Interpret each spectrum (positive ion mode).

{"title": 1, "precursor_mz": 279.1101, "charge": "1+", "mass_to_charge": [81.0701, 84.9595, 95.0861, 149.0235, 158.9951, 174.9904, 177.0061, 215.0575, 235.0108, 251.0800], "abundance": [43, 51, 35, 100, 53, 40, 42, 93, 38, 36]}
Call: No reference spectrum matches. No formula scored well. Losses from the precursor: C2H4 to 251.0800. By mass alone: 95.0861 C7H11+, 81.0701 C6H9+. It comes off at 13.3 min. Collision energy 32.

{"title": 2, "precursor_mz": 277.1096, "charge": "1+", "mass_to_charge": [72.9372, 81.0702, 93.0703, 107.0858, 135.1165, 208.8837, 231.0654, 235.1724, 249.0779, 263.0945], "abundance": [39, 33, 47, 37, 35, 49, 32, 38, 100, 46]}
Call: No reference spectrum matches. No formula scored well. Losses from the precursor: C2H4 to 249.0779. By mass alone: 135.1165 C10H15+, 107.0858 C8H11+, 93.0703 C7H9+, 81.0702 C6H9+. The spectrum may be mixed. It comes off at 13.3 min. Collision energy 32.

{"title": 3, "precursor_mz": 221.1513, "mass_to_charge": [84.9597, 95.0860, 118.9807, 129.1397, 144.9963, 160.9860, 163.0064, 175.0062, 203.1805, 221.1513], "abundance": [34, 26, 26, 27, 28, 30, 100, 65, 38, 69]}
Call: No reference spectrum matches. No formula scored well. By mass alone: 95.0860 C7H11+. The spectrum may be mixed. It comes off at 13.3 min. Collision energy 32.

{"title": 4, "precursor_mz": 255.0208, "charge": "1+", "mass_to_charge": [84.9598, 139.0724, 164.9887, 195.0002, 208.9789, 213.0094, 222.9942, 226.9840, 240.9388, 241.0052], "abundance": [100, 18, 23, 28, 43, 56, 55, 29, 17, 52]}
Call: Probably not a sample metabolite as such: calcium adduct ion, CaC6H15O6S+. The spectrum may be mixed. It comes off at 13.3 min. Collision energy 32.

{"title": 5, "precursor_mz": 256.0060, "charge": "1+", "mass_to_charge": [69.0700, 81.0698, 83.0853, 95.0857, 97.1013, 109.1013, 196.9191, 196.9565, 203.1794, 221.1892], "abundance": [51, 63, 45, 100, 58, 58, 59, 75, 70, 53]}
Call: Reads as inorganic or metal-containing ion. This scan alone may not settle the call. The spectrum may be mixed. It comes off at 13.3 min. Collision energy 32.

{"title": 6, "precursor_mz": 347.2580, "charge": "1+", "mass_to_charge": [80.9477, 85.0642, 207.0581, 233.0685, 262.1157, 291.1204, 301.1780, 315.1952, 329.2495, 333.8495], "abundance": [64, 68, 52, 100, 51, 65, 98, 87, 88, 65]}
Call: Tentative composition C22H35O3+. The spectrum may be mixed. It comes off at 13.3 min. Collision energy 32.

{"title": 7, "precursor_mz": 253.1409, "charge": "1+", "mass_to_charge": [57.0702, 84.9597, 98.9845, 123.0429, 141.0545, 163.0069, 175.0051, 179.1063, 197.1174, 238.9467], "abundance": [15, 27, 28, 9, 44, 8, 9, 19, 100, 14], "assignment": ["C4H9+", "", "", "", "C7H9O3+", "", "", "C11H15O2+ loss of CH7NaO2", "C11H17O3+ loss of CH5NaO", ""]}
Call: Tentative composition C12H22NaO4+. This ion alone may not settle the call. The spectrum may be mixed. It comes off at 13.3 min. Collision energy 32.

{"title": 8, "precursor_mz": 306.2640, "charge": "1+", "mass_to_charge": [55.0547, 73.0648, 80.9481, 145.1226, 202.8703, 203.8730, 218.8666, 219.8708, 220.8805, 221.8858], "abundance": [9, 100, 4, 24, 5, 4, 4, 8, 6, 9], "assignment": ["C4H7+", "C4H9O+", "", "C8H17O2+", "", "", "", "", "", ""]}
Call: Tentative composition C16H36NO4+. This ion alone may not settle the call. It comes off at 13.4 min. Collision energy 32.

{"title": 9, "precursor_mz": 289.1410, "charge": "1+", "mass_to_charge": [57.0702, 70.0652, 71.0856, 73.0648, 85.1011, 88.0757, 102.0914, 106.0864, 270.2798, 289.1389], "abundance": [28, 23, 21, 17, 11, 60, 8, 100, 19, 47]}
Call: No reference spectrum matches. No formula scored well. By mass alone: 106.0864 C4H12NO2+, 102.0914 C5H12NO+, 88.0757 C4H10NO+, 85.1011 C6H13+, 73.0648 C4H9O+, 71.0856 C5H11+, 70.0652 C4H8N+, 57.0702 C4H9+. Often a marker: 70.0652 (proline immonium); isomers are possible. The spectrum may be mixed. It comes off at 13.4 min. Collision energy 32.

{"title": 10, "precursor_mz": 318.3001, "charge": "1+", "mass_to_charge": [57.0699, 74.0603, 88.0759, 122.0813, 202.8728, 218.8675, 220.8844, 270.2793, 304.9408, 318.2999], "abundance": [3, 4, 6, 5, 6, 5, 8, 26, 3, 100], "assignment": ["C4H9+", "C3H8NO+", "C4H10NO+", "C4H12NO3+", "", "", "", "C17H36NO+ loss of CH4O2", "", "C18H40NO3+ (precursor)"]}
Call: Likely formula C18H39NO3 ([M+H]+, ion C18H40NO3+). The spectrum may be mixed. It comes off at 13.4 min. Collision energy 32.
Possible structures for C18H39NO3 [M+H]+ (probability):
N,N-bis(2-hydroxyethyl)tetradecan-1-amine oxide, CCCCCCCCCCCCCC[N+]([O-])(CCO)CCO 43%
none of these 57%

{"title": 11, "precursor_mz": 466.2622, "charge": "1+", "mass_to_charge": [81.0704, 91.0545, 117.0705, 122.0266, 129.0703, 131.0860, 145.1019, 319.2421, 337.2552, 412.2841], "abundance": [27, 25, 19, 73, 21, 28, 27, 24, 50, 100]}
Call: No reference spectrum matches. No formula scored well. By mass alone: 145.1019 C11H13+, 131.0860 C10H11+, 129.0703 C10H9+, 117.0705 C9H9+, 91.0545 C7H7+, 81.0704 C6H9+. Often a marker: 91.0545 (benzyl or tropylium); isomers are possible. It comes off at 13.4 min. Collision energy 32.

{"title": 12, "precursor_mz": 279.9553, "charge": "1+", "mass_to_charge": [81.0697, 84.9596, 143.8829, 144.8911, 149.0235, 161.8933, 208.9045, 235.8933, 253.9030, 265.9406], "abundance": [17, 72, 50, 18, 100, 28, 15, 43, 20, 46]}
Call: Reads as inorganic or metal-containing ion. The spectrum may be mixed. It comes off at 13.4 min. Collision energy 32.

{"title": 13, "precursor_mz": 382.2048, "charge": "1+", "mass_to_charge": [79.0546, 91.0545, 105.0700, 117.0700, 119.0859, 122.0273, 129.0699, 131.0859, 145.1018, 187.1479], "abundance": [39, 53, 38, 66, 35, 70, 43, 79, 60, 100], "assignment": ["C6H7+", "C7H7+", "C8H9+", "C9H9+", "C9H11+", "C3H8NO2S+", "C10H9+", "C10H11+", "C11H13+", "C14H19+"]}
Call: Likely formula C20H31NO4S ([M+H]+, ion C20H32NO4S+). It comes off at 13.4 min. Collision energy 32.

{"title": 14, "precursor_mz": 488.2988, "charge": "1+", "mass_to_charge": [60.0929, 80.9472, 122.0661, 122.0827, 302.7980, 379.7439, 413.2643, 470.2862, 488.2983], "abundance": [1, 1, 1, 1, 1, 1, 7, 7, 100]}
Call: Ion formula C26H43NNaO6+; adduct and structure open. This scan alone may not settle the call. It comes off at 13.4 min. Collision energy 32.

{"title": 15, "precursor_mz": 466.3168, "charge": "1+", "mass_to_charge": [76.0395, 80.9480, 122.0270, 158.0817, 197.1326, 209.1334, 319.2450, 337.2493, 412.2824, 430.3011], "abundance": [12, 11, 15, 20, 12, 20, 28, 54, 100, 20], "assignment": ["C2H6NO2+", "", "", "C7H12NO3+ (*C(C)CCC(=O)NCC(=O)O)", "C15H17+", "C16H17+", "", "", "C23H40O6+•", ""]}
Call: [M+H]+ of C26H43NO6, probably glycocholic acid, CC(CCC(=O)NCC(=O)O)C1CCC2C3C(O)CC4CC(O)CCC4(C)C3CC(O)C12C. Class: Steroids and steroid derivatives. It comes off at 13.4 min. Collision energy 32.
Possible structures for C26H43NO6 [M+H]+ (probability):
glycocholic acid, CC(CCC(=O)NCC(=O)O)C1CCC2C3C(O)CC4CC(O)CCC4(C)C3CC(O)C12C 71%
CC(CCC(=O)NCC(=O)O)C1CCC2C3(O)CCC4CC(O)CCC4(C)C3CC(O)C12C 6%
none of these 23%

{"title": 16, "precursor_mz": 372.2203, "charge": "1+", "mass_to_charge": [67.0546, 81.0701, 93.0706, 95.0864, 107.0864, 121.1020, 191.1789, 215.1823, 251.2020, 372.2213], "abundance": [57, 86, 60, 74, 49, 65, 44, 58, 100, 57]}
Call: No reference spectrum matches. No formula scored well. By mass alone: 93.0706 C7H9+, 81.0701 C6H9+, 67.0546 C5H7+. It comes off at 13.4 min. Collision energy 32.

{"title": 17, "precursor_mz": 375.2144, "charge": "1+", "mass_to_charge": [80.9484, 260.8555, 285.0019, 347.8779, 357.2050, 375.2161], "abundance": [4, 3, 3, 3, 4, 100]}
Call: Likely formula C20H32O5 ([M+Na]+, ion C20H32NaO5+). It comes off at 13.4 min. Collision energy 32.

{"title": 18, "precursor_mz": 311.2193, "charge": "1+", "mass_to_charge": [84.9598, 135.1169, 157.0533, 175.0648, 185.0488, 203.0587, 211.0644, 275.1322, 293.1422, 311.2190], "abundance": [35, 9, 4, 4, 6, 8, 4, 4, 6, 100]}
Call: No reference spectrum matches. No formula scored well. The spectrum may be mixed. It comes off at 13.4 min. Collision energy 32.

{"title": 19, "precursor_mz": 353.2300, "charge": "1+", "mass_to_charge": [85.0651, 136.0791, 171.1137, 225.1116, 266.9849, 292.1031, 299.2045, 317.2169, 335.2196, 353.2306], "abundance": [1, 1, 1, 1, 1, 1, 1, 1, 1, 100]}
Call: Tentative composition C18H34NaO5+. This scan alone may not settle the call. It comes off at 13.4 min. Collision energy 32.

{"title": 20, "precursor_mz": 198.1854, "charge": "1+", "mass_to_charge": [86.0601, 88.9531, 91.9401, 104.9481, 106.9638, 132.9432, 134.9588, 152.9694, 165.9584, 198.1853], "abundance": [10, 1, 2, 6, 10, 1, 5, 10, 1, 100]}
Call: Reads as inorganic or metal-containing ion. It comes off at 13.4 min. Collision energy 32.

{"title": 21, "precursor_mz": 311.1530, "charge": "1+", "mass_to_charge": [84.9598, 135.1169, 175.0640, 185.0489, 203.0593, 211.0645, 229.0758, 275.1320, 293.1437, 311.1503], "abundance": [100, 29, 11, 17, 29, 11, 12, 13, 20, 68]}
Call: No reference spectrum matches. No formula scored well. Losses from the precursor: H2O to 293.1437, 2 H2O to 275.1320. By mass alone: 135.1169 C10H15+. It comes off at 13.4 min. Collision energy 32.

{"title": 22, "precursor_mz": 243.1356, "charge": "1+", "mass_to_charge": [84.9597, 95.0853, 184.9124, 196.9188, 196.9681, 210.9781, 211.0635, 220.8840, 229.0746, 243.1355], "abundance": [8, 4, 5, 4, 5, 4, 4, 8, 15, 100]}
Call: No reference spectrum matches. No formula scored well. By mass alone: 95.0853 C7H11+. It comes off at 13.4 min. Collision energy 32.

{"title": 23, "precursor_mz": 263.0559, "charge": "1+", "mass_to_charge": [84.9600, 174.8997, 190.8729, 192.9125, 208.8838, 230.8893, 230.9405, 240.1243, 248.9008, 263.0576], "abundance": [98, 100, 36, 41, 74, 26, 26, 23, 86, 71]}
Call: Reads as inorganic or metal-containing ion. The spectrum may be mixed. It comes off at 13.4 min. Collision energy 32.

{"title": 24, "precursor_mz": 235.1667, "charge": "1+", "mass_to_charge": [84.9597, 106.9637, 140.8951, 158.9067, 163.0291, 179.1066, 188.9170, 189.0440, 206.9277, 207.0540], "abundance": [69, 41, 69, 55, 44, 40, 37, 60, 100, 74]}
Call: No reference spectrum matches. No formula scored well. The spectrum may be mixed. It comes off at 13.4 min. Collision energy 32.

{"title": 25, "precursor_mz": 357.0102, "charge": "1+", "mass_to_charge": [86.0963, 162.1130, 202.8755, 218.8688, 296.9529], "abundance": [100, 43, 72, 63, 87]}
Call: Reads as inorganic or metal-containing ion. This scan alone may not settle the call. The spectrum may be mixed. It comes off at 13.4 min. Collision energy 32.

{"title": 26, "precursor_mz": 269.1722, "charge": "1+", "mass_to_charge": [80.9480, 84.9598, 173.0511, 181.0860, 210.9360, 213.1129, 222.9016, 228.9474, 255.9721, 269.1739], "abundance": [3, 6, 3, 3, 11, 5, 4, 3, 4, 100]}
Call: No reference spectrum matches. No formula scored well. It comes off at 13.4 min. Collision energy 32.

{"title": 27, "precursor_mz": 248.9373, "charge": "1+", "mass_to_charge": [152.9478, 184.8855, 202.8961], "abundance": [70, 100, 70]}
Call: Reads as inorganic or metal-containing ion. This scan alone may not settle the call. The spectrum may be mixed. It comes off at 13.4 min. Collision energy 32.

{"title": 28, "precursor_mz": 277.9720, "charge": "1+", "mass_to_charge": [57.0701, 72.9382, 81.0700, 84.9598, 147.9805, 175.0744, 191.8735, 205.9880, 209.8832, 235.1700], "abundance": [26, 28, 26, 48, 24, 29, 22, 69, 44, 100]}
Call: Reads as inorganic or metal-containing ion. This scan alone may not settle the call. It comes off at 13.4 min. Collision energy 32.

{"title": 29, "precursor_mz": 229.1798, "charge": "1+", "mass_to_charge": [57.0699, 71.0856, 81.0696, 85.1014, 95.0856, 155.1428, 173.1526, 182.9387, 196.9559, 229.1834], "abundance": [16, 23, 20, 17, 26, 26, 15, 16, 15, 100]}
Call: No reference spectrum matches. No formula scored well. By mass alone: 155.1428 C10H19O+, 95.0856 C7H11+, 85.1014 C6H13+, 81.0696 C6H9+, 71.0856 C5H11+, 57.0699 C4H9+. The spectrum may be mixed. It comes off at 13.4 min. Collision energy 32.

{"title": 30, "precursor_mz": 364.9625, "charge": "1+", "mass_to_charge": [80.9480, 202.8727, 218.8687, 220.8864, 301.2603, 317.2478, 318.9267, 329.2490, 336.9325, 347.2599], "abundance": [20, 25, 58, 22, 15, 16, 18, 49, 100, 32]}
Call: Reads as inorganic or metal-containing ion. It comes off at 13.4 min. Collision energy 32.

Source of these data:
Organism: Homo sapiens
Instrument: Thermo Q Exactive HF-X Orbitrap
Preparation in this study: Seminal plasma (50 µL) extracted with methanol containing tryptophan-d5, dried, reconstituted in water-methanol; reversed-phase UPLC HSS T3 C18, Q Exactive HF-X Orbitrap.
Study design: Pilot study testing the feasibility of untargeted metabolomics on human seminal plasma from a cohort on environmental effects on sperm and development. Samples are grouped by semen quality and live birth outcome, alongside NIST plasma reference material and pooled QC samples.
Birth outcome: Not-live birth
Material: seminal plasma
Clinical group: normal semen quality
Data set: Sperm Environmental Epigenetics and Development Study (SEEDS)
